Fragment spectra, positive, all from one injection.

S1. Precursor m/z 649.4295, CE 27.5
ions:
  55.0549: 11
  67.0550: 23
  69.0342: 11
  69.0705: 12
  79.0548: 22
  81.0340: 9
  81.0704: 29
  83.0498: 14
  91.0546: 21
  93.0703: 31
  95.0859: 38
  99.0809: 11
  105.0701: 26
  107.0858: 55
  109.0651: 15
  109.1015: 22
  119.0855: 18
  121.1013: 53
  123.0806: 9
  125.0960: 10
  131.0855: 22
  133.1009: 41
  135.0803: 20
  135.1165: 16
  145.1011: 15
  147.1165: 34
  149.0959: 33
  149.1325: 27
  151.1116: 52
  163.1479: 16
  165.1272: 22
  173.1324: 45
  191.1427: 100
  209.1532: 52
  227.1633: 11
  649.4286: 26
Ion formula probably C37H61O9+. (p = 0.63).
Peaks: 55.0549: C4H7+ | 67.0550: C5H7+ | 69.0342: C4H5O+ | 69.0705: C5H9+ | 79.0548: C6H7+ | 81.0340: C5H5O+ | 81.0704: C6H9+ | 83.0498: C5H7O+ | 91.0546: C7H7+ | 93.0703: C7H9+ | 95.0859: C7H11+ | 99.0809: C6H11O+ | 105.0701: C8H9+ | 107.0858: C8H11+ | 109.0651: C7H9O+ | 109.1015: C8H13+ | 119.0855: C9H11+ | 121.1013: C9H13+ | 123.0806: C8H11O+ | 125.0960: C8H13O+ | 131.0855: C10H11+ | 133.1009: C10H13+ | 135.0803: C9H11O+ | 135.1165: C10H15+ | 145.1011: C11H13+ | 147.1165: C11H15+ | 149.0959: C10H13O+ | 149.1325: C11H17+ | 151.1116: C10H15O+ | 163.1479: C12H19+ | 165.1272: C11H17O+ | 173.1324: C13H17+ | 191.1427: C13H19O+ | 209.1532: C13H21O2+ | 649.4286: C37H61O9+ (precursor)

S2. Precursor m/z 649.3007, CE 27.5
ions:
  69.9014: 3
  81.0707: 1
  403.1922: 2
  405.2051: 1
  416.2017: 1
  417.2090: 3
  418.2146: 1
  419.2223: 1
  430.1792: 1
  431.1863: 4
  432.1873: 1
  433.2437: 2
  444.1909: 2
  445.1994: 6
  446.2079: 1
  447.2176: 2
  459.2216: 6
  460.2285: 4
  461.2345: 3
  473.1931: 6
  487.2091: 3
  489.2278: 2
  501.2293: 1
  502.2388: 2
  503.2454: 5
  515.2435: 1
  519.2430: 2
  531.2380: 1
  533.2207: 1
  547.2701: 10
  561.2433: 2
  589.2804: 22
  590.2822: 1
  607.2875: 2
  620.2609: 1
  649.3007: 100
Neutral losses: C2H4O2 to 589.2804, C6H10O4 to 503.2454.

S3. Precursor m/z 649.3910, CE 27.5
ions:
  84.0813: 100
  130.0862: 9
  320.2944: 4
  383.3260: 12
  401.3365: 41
By mass alone: 130.0862 C6H12NO2+, 84.0813 C5H10N+. Commonly read as 84.0813 (lysine or pipecolate immonium), though other structures fit.

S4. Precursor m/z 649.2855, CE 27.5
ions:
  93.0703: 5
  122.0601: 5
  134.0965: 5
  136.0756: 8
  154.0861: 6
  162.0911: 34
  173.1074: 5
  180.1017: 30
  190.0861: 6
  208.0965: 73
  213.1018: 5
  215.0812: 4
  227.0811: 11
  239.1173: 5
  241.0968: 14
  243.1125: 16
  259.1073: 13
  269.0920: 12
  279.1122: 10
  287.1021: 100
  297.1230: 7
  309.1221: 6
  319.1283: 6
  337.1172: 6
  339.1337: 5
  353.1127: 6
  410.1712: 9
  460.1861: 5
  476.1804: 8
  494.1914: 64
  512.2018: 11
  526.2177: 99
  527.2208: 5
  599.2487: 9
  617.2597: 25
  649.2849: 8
Neutral losses: CH4O to 617.2597. By mass alone: 154.0861 C8H12NO2+, 136.0756 C8H10NO+, 122.0601 C7H8NO+, 93.0703 C7H9+.

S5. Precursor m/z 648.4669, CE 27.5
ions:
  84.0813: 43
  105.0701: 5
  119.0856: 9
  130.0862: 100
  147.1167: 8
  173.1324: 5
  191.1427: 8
Formula candidates: C34H66NO10+ (93% of fragment height). If C34H66NO10+: assigned ions: 191.1427 C13H19O+, 173.1324 C13H17+, 147.1167 C11H15+, 119.0856 C9H11+, 105.0701 C8H9+.

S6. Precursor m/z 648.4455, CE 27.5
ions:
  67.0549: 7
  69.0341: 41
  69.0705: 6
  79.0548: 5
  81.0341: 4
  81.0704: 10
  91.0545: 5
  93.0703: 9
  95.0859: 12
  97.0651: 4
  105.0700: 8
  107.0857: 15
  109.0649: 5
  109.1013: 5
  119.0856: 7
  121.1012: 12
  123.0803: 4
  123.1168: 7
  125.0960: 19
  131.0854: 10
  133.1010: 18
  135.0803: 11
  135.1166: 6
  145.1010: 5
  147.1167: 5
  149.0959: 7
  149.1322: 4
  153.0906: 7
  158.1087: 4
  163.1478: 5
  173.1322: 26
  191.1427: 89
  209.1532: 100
Ion formula probably C37H62NO8+. (p = 0.63).
Peaks: 67.0549: C5H7+ | 69.0341: C4H5O+ | 69.0705: C5H9+ | 79.0548: C6H7+ | 81.0341: C5H5O+ | 81.0704: C6H9+ | 91.0545: C7H7+ | 93.0703: C7H9+ | 95.0859: C7H11+ | 97.0651: C6H9O+ | 105.0700: C8H9+ | 107.0857: C8H11+ | 109.0649: C7H9O+ | 109.1013: C8H13+ | 119.0856: C9H11+ | 121.1012: C9H13+ | 123.0803: C8H11O+ | 123.1168: C9H15+ | 125.0960: C8H13O+ | 131.0854: C10H11+ | 133.1010: C10H13+ | 135.0803: C9H11O+ | 135.1166: C10H15+ | 145.1010: C11H13+ | 147.1167: C11H15+ | 149.0959: C10H13O+ | 149.1322: C11H17+ | 153.0906: C9H13O2+ | 163.1478: C12H19+ | 173.1322: C13H17+ | 191.1427: C13H19O+ | 209.1532: C13H21O2+

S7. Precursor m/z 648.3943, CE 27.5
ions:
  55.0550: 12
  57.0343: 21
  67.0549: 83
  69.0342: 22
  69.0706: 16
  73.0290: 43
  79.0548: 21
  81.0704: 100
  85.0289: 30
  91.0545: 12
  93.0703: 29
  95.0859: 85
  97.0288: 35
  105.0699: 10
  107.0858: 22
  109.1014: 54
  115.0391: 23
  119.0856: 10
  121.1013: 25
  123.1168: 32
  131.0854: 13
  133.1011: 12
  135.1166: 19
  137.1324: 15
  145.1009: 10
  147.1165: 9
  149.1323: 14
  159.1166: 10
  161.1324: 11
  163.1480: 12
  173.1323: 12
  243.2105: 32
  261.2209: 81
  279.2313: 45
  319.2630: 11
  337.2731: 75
Ion formula probably C32H58NO12+. (p = 0.87).
Peaks: 55.0550: C4H7+ | 57.0343: C3H5O+ | 67.0549: C5H7+ | 69.0342: C4H5O+ | 69.0706: C5H9+ | 73.0290: C3H5O2+ | 79.0548: C6H7+ | 81.0704: C6H9+ | 85.0289: C4H5O2+ | 91.0545: C7H7+ | 93.0703: C7H9+ | 95.0859: C7H11+ | 97.0288: C5H5O2+ | 105.0699: C8H9+ | 107.0858: C8H11+ | 109.1014: C8H13+ | 115.0391: C5H7O3+ | 119.0856: C9H11+ | 121.1013: C9H13+ | 123.1168: C9H15+ | 131.0854: C10H11+ | 133.1011: C10H13+ | 135.1166: C10H15+ | 137.1324: C10H17+ | 145.1009: C11H13+ | 147.1165: C11H15+ | 149.1323: C11H17+ | 159.1166: C12H15+ | 161.1324: C12H17+ | 163.1480: C12H19+ | 173.1323: C13H17+ | 243.2105: C18H27+ | 261.2209: C18H29O+ | 279.2313: C18H31O2+ | 319.2630: C21H35O2+ | 337.2731: C21H37O3+

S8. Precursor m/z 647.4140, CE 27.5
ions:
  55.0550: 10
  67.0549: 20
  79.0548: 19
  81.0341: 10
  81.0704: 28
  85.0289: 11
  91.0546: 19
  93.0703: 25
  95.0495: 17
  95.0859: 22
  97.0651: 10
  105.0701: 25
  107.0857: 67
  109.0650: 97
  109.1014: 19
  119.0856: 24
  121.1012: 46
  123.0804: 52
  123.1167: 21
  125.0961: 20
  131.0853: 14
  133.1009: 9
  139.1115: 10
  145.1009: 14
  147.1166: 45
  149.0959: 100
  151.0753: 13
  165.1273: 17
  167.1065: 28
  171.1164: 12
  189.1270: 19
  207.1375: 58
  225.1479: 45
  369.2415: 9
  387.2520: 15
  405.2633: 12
Ion formula probably C37H59O9+. (p = 0.76).
Peaks: 55.0550: C4H7+ | 67.0549: C5H7+ | 79.0548: C6H7+ | 81.0341: C5H5O+ | 81.0704: C6H9+ | 85.0289: C4H5O2+ | 91.0546: C7H7+ | 93.0703: C7H9+ | 95.0495: C6H7O+ | 95.0859: C7H11+ | 97.0651: C6H9O+ | 105.0701: C8H9+ | 107.0857: C8H11+ | 109.0650: C7H9O+ | 109.1014: C8H13+ | 119.0856: C9H11+ | 121.1012: C9H13+ | 123.0804: C8H11O+ | 123.1167: C9H15+ | 125.0961: C8H13O+ | 131.0853: C10H11+ | 133.1009: C10H13+ | 139.1115: C9H15O+ | 145.1009: C11H13+ | 147.1166: C11H15+ | 149.0959: C10H13O+ | 151.0753: C9H11O2+ | 165.1273: C11H17O+ | 167.1065: C10H15O2+ | 171.1164: C13H15+ | 189.1270: C13H17O+ | 207.1375: C13H19O2+ | 225.1479: C13H21O3+ | 369.2415: C24H33O3+ | 387.2520: C24H35O4+ | 405.2633: C24H37O5+

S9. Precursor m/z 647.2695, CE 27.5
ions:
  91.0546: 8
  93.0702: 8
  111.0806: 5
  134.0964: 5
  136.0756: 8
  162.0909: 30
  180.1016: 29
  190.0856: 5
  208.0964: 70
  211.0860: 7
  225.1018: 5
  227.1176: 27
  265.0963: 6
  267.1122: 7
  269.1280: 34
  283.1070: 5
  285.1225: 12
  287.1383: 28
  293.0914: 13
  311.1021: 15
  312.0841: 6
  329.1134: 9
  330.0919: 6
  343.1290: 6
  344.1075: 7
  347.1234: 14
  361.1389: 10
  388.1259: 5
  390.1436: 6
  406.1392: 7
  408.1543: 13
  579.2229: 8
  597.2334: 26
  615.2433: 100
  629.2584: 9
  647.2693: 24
Neutral losses: CH4O to 615.2433. By mass alone: 136.0756 C8H10NO+, 134.0964 C9H12N+, 93.0702 C7H9+, 91.0546 C7H7+.

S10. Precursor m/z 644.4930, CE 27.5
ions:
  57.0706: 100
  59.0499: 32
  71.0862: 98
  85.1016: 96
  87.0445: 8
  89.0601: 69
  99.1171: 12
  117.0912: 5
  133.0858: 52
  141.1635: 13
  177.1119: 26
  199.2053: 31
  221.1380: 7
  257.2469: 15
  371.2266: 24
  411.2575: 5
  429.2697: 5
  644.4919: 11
Tentatively CCCCCCCCCCCCOCCOCCOCCOCCOCCOCCOCCOCCOCCOCCO or a related isomer (C32H66O11, [M+NH4]+). Likely class: Organooxygen compounds. (p = 0.51).
Peaks: 57.0706: C4H9+ | 59.0499: C3H7O+ | 71.0862: C5H11+ | 85.1016: C6H13+ | 87.0445: C4H7O2+ | 89.0601: C4H9O2+ | 99.1171: C7H15+ | 117.0912: C6H13O2+ | 133.0858: C6H13O3+ | 141.1635: C10H21+ | 177.1119: C8H17O4+ | 199.2053: C13H27O+ | 221.1380: C10H21O5+ | 257.2469: C16H33O2+ | 371.2266: C16H35O9+ | 429.2697: C19H41O10+ | 644.4919: C32H70NO11+ (precursor)
Structure candidates for C32H66O11 [M+NH4]+, most likely first: CCCCCCCCCCCCOCCOCCOCCOCCOCCOCCOCCOCCOCCOCCO: 0.51 | none of these: 0.49

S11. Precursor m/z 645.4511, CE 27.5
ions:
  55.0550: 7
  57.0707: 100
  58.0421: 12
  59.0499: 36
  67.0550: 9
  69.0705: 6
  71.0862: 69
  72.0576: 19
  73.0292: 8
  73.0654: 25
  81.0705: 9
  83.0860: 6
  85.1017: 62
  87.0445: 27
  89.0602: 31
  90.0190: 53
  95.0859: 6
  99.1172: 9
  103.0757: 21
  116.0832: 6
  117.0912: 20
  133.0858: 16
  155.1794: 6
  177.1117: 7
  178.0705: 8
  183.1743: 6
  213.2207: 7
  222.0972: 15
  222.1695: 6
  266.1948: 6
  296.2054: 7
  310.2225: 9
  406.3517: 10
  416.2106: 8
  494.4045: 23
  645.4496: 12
By mass alone: 155.1794 C11H23+, 133.0858 C6H13O3+, 117.0912 C6H13O2+, 103.0757 C5H11O2+, 99.1172 C7H15+, 95.0859 C7H11+, 89.0602 C4H9O2+, 87.0445 C4H7O2+, 85.1017 C6H13+, 83.0860 C6H11+, 81.0705 C6H9+, 73.0654 C4H9O+, 71.0862 C5H11+, 69.0705 C5H9+. Commonly read as 133.0858 (polyethylene glycol unit), 89.0602 (polyethylene glycol unit), though other structures fit.

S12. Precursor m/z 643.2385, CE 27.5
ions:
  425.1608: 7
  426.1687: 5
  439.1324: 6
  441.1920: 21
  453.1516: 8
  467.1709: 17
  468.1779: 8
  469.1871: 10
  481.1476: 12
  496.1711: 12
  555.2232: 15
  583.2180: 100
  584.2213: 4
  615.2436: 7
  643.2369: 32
Ion C34H35N4O9+, likely [M+H]+ of C34H34N4O9; structure open. (p = 0.82).
Peaks: 439.1324: C31H19O3+ | 468.1779: C24H26N3O7+ (loss of C10H9NO2) | 481.1476: C24H23N3O8+• | 496.1711: C25H26N3O8+ (loss of C9H9NO) | 555.2232: C31H31N4O6+ (loss of C3H4O3) | 583.2180: C32H31N4O7+ (loss of C2H4O2) | 615.2436: C33H35N4O8+ (loss of CO) | 643.2369: C34H35N4O9+ (precursor)

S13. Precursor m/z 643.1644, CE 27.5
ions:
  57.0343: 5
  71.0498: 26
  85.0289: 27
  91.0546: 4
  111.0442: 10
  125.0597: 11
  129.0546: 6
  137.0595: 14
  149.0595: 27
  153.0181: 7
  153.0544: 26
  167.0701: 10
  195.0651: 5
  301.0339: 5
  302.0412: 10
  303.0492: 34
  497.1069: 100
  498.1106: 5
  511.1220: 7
Neutral losses: C6H10O4 to 497.1069. Formula candidates: C31H31O15+ (94% of fragment height). If right, neutral C31H30O15, [M+H]+. If C31H31O15+: main product ions: 511.1220 C26H23O11+, 497.1069 C25H21O11+, 303.0492 C15H11O7+, 301.0339 C15H9O7+, 195.0651 C10H11O4+, 167.0701 C9H11O3+, 153.0544 C8H9O3+, 153.0181 C7H5O4+, 149.0595 C9H9O2+, 137.0595 C8H9O2+, 129.0546 C6H9O3+, 125.0597 C7H9O2+, 111.0442 C6H7O2+, 91.0546 C7H7+, 85.0289 C4H5O2+, 71.0498 C4H7O+, 57.0343 C3H5O+.

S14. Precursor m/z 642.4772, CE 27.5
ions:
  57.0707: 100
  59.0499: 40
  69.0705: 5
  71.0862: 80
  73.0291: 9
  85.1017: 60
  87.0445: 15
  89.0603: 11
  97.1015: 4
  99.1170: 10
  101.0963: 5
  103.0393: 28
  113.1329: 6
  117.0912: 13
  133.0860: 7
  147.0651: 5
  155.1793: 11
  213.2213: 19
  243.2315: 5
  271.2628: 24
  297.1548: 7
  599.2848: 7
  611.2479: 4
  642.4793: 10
By mass alone: 155.1793 C11H23+, 133.0860 C6H13O3+, 117.0912 C6H13O2+, 113.1329 C8H17+, 103.0393 C4H7O3+, 101.0963 C6H13O+, 99.1170 C7H15+, 89.0603 C4H9O2+, 87.0445 C4H7O2+, 85.1017 C6H13+, 73.0291 C3H5O2+, 71.0862 C5H11+.

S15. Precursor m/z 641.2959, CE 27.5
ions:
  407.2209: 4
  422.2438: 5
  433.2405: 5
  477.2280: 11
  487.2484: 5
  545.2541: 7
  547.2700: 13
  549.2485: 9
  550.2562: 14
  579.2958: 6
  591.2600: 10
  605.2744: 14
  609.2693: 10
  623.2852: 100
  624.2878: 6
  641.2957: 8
Ion C36H41N4O7+, likely [M+H]+ of C36H40N4O7; structure open. Likely class: Tetrapyrroles and derivatives. (p = 0.87).
Peaks: 422.2438: C25H32N3O3+ | 549.2485: C33H33N4O4+ (loss of C3H8O3) | 550.2562: C30H36N3O7+ (loss of C6H5N) | 579.2958: C35H39N4O4+ (loss of CH2O3) | 591.2600: C35H35N4O5+ (loss of CH6O2) | 605.2744: C36H37N4O5+ (loss of 2 H2O) | 609.2693: C35H37N4O6+ (loss of CH4O) | 623.2852: C36H39N4O6+ (loss of H2O) | 641.2957: C36H41N4O7+ (precursor)

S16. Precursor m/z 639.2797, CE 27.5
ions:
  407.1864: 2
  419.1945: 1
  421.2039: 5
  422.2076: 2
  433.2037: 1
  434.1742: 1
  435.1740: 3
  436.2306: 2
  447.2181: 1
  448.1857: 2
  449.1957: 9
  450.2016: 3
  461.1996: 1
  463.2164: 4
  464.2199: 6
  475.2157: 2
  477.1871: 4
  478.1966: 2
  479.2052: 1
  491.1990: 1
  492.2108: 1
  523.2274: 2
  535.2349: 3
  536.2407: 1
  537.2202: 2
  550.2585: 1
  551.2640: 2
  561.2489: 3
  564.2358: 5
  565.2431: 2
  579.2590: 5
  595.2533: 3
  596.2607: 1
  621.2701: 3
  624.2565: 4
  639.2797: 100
Ion C36H39N4O7+, likely [M+H]+ of C36H38N4O7; structure open. Likely class: Tetrapyrroles and derivatives. (p = 0.81).
Peaks: 433.2037: C28H25N4O+ | 435.1740: C33H23O+ | 448.1857: C25H26N3O5+ (loss of C11H13NO2) | 449.1957: C27H29O6+ (loss of C9H10N4O) | 461.1996: C31H27NO3+• | 463.2164: C34H27N2+ (loss of C2H12N2O7) | 475.2157: C35H27N2+ (loss of CH12N2O7) | 478.1966: C26H28N3O6+ (loss of C10H11NO) | 491.1990: C34H25N3O+• | 523.2274: C35H29N3O2+• | 535.2349: C32H31N4O4+ (loss of C4H8O3) | 536.2407: C29H34N3O7+ (loss of C7H5N) | 550.2585: C35H36NO5+ (loss of CH3N3O2) | 561.2489: C34H33N4O4+ (loss of C2H6O3) | 564.2358: C33H32N4O5+• | 565.2431: C33H33N4O5+ (loss of C3H6O2) | 579.2590: C34H35N4O5+ (loss of C2H4O2) | 621.2701: C36H37N4O6+ (loss of H2O) | 624.2565: C35H36N4O7+• | 639.2797: C36H39N4O7+ (precursor)

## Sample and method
Source given for the study: Pithecellobium dulce
Acquired on: Q Exactive
Project: Reference metabolome of Pithecellobium dulce, several tissues, redundant spectra removed
